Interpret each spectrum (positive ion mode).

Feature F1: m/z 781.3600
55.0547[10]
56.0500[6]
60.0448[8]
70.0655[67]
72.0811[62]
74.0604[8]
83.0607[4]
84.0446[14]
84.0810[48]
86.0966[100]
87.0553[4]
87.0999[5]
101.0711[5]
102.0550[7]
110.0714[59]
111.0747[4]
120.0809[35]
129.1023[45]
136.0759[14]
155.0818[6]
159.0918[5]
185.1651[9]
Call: Small ions: 155.0818 C7H11N2O2+, 136.0759 C8H10NO+, 129.1023 C6H13N2O+, 120.0809 C8H10N+, 110.0714 C5H8N3+, 102.0550 C4H8NO2+, 86.0966 C5H12N+, 84.0810 C5H10N+, 84.0446 C4H6NO+, 74.0604 C3H8NO+, 72.0811 C4H10N+, 70.0655 C4H8N+, 60.0448 C2H6NO+, 56.0500 C3H6N+, 55.0547 C4H7+. tR 4.5 min.

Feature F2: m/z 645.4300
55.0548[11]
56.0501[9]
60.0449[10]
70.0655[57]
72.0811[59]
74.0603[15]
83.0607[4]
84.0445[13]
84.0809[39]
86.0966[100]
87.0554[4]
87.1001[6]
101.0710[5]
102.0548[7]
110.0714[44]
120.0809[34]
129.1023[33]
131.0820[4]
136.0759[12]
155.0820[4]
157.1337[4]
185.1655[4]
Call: Small ions: 136.0759 C8H10NO+, 129.1023 C6H13N2O+, 120.0809 C8H10N+, 110.0714 C5H8N3+, 102.0548 C4H8NO2+, 86.0966 C5H12N+, 84.0809 C5H10N+, 84.0445 C4H6NO+, 74.0603 C3H8NO+, 72.0811 C4H10N+, 70.0655 C4H8N+, 60.0449 C2H6NO+, 56.0501 C3H6N+, 55.0548 C4H7+. tR 4.5 min.

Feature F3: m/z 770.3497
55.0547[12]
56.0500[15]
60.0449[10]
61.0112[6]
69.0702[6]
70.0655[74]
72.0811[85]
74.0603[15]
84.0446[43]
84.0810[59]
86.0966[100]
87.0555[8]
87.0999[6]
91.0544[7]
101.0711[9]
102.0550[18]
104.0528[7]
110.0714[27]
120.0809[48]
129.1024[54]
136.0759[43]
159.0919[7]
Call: Small ions: 159.0919 C10H11N2+, 136.0759 C8H10NO+, 129.1024 C6H13N2O+, 120.0809 C8H10N+, 110.0714 C5H8N3+, 102.0550 C4H8NO2+, 101.0711 C4H9N2O+, 91.0544 C7H7+, 87.0555 C3H7N2O+, 86.0966 C5H12N+, 84.0810 C5H10N+, 84.0446 C4H6NO+, 74.0603 C3H8NO+, 72.0811 C4H10N+, 70.0655 C4H8N+, 69.0702 C5H9+, 60.0449 C2H6NO+, 56.0500 C3H6N+, 55.0547 C4H7+. tR 4.6 min.

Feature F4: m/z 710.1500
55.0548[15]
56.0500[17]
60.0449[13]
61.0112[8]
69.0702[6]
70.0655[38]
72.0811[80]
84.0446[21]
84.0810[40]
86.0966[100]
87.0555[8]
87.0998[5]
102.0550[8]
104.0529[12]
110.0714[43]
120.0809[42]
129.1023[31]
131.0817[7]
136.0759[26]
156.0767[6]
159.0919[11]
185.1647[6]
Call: Small ions: 159.0919 C10H11N2+, 156.0767 C6H10N3O2+, 136.0759 C8H10NO+, 131.0817 C5H11N2O2+, 129.1023 C6H13N2O+, 120.0809 C8H10N+, 110.0714 C5H8N3+, 102.0550 C4H8NO2+, 87.0555 C3H7N2O+, 86.0966 C5H12N+, 84.0810 C5H10N+, 84.0446 C4H6NO+, 72.0811 C4H10N+, 70.0655 C4H8N+, 69.0702 C5H9+, 60.0449 C2H6NO+, 56.0500 C3H6N+, 55.0548 C4H7+. tR 4.7 min.

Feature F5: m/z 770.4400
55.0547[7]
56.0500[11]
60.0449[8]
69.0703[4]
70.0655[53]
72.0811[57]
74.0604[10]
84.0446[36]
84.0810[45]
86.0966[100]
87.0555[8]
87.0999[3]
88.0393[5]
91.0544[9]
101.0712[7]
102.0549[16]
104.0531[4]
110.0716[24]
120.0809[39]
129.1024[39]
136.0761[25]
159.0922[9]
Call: Small ions: 159.0922 C10H11N2+, 136.0761 C8H10NO+, 129.1024 C6H13N2O+, 120.0809 C8H10N+, 110.0716 C5H8N3+, 102.0549 C4H8NO2+, 101.0712 C4H9N2O+, 91.0544 C7H7+, 87.0555 C3H7N2O+, 86.0966 C5H12N+, 84.0810 C5H10N+, 84.0446 C4H6NO+, 74.0604 C3H8NO+, 72.0811 C4H10N+, 70.0655 C4H8N+, 60.0449 C2H6NO+, 56.0500 C3H6N+, 55.0547 C4H7+. tR 4.9 min.

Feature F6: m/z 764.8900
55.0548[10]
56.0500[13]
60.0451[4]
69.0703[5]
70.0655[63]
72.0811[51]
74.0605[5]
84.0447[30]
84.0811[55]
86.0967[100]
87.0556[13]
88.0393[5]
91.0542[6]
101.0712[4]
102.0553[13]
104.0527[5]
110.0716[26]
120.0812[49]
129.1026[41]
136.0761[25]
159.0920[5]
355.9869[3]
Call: Small ions: 159.0920 C10H11N2+, 136.0761 C8H10NO+, 129.1026 C6H13N2O+, 120.0812 C8H10N+, 110.0716 C5H8N3+, 102.0553 C4H8NO2+, 91.0542 C7H7+, 88.0393 C3H6NO2+, 87.0556 C3H7N2O+, 86.0967 C5H12N+, 84.0811 C5H10N+, 84.0447 C4H6NO+, 74.0605 C3H8NO+, 72.0811 C4H10N+, 70.0655 C4H8N+, 69.0703 C5H9+, 56.0500 C3H6N+, 55.0548 C4H7+. tR 5.4 min.

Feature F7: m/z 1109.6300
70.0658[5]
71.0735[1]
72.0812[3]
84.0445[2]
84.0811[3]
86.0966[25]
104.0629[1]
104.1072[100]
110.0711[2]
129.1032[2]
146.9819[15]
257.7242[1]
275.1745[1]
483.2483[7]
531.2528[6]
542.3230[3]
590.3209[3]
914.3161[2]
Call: Small ions: 104.1072 C5H14NO+, 86.0966 C5H12N+, 70.0658 C4H8N+. tR 6.0 min.

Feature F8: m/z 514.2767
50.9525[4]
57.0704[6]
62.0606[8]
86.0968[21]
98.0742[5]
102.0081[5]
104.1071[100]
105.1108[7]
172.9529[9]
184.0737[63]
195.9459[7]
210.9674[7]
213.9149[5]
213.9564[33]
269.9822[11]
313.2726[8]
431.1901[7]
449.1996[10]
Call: Small ions: 104.1071 C5H14NO+, 86.0968 C5H12N+, 62.0606 C2H8NO+, 57.0704 C4H9+. tR 6.2 min.

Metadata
Organism or sample type: Mus musculus
MS platform: Q Exactive
Method: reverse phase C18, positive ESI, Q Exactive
Extract: methanol-water (1:1)
Dataset: ABX 3D Mouse Plates 1-16
